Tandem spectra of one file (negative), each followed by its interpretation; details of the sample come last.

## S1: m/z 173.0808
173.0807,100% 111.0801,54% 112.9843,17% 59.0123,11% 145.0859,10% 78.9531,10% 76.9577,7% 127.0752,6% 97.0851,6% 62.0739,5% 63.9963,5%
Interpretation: Losses from the precursor: CO to 145.0859, CH2O2 to 127.0752. Formula: undetermined. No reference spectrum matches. Elutes at 30.2 min. CE 21.5.

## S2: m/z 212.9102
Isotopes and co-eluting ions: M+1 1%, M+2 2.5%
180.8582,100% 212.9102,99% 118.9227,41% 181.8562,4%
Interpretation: Reads as inorganic or metal-containing ion. Estimated probability 0.80. Elutes at 30.2 min. CE 21.5.

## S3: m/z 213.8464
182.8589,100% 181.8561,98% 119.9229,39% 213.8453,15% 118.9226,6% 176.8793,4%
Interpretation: Reads as inorganic or metal-containing ion. Estimated probability 0.80. The spectrum may be mixed. Elutes at 30.2 min. CE 21.5.

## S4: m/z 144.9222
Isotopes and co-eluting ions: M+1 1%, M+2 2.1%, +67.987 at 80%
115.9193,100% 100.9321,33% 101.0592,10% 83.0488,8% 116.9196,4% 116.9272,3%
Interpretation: Reads as inorganic or metal-containing ion. Estimated probability 0.80. Elutes at 30.2 min. CE 21.5.

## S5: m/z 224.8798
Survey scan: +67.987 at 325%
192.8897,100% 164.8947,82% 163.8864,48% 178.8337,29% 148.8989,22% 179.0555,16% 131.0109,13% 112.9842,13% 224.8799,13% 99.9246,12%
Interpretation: Reads as inorganic or metal-containing ion. Estimated probability 0.80. Elutes at 30.2 min. CE 21.5.

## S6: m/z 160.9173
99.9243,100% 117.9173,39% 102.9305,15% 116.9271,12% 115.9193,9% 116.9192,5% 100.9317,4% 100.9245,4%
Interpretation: Reads as inorganic or metal-containing ion. Estimated probability 0.80. The spectrum may be mixed. Elutes at 30.2 min. CE 21.5.

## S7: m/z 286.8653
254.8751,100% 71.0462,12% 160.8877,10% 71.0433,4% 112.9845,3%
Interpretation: Reads as inorganic or metal-containing ion. A better scan would help confirm this. Estimated probability 0.78. Elutes at 30.2 min. CE 21.5.

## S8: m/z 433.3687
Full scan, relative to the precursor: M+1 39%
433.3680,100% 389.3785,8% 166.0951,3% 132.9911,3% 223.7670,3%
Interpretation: Ion formula probably C28H49O3-. Estimated probability 0.90. Elutes at 30.2 min. CE 21.5.
Peaks: 433.3680 = C28H49O3- (precursor); 389.3785 = C27H49O- (CO2 lost)

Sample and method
Sample origin: Solanum lycopersicum
Acquired on: Thermo Q Exactive Plus Orbitrap
Method: C30 reversed phase, negative mode
Treatment: control (no waterlogging)
Material: roots
Extract: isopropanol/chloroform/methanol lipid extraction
Strain: Moneymaker
Sample: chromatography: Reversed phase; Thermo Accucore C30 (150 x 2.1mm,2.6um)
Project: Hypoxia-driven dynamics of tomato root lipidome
